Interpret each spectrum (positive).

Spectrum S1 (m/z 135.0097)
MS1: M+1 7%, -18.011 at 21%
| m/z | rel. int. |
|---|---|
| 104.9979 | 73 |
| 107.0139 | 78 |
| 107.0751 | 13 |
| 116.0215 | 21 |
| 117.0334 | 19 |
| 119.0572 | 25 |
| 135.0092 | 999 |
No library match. No confident formula. Mass differences fit CO to 107.0139, CH2O to 104.9979. RT 20.4 min. CE 8.

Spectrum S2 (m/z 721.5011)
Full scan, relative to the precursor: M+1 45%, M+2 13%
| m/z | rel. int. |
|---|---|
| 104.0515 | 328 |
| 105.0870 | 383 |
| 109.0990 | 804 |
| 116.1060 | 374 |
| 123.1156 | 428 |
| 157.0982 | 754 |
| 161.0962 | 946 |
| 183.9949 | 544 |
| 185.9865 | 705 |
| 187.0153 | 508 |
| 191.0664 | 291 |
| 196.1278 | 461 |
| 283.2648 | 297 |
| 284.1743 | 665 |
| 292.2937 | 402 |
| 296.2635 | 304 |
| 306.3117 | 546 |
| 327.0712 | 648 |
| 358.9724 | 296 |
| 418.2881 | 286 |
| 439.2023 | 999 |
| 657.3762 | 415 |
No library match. No confident formula. Fragments with one fitting formula: 123.1156 C9H15+, 116.1060 C6H14NO+. RT 20.2 min. CE 55.

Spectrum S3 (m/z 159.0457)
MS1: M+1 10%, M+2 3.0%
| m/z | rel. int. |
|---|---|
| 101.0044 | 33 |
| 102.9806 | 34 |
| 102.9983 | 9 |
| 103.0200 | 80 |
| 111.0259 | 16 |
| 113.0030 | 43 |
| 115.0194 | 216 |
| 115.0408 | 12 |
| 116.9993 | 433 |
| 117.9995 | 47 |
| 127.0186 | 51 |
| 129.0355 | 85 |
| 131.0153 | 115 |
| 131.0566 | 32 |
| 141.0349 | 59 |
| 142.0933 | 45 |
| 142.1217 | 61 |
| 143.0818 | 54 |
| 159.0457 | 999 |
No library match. No confident formula. Mass differences fit H2O to 141.0349, C2H4 to 131.0153, CH2O to 129.0355, C3H6 to 116.9993. RT 20.2 min. CE 10.

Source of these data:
Organism or sample type: Homo sapiens
Acquired on: Agilent 6550 QTOF
Run details: material: follicular fluid; method: HILIC positive mode; fertility status: Control; sample source: Follicular fluid
Project: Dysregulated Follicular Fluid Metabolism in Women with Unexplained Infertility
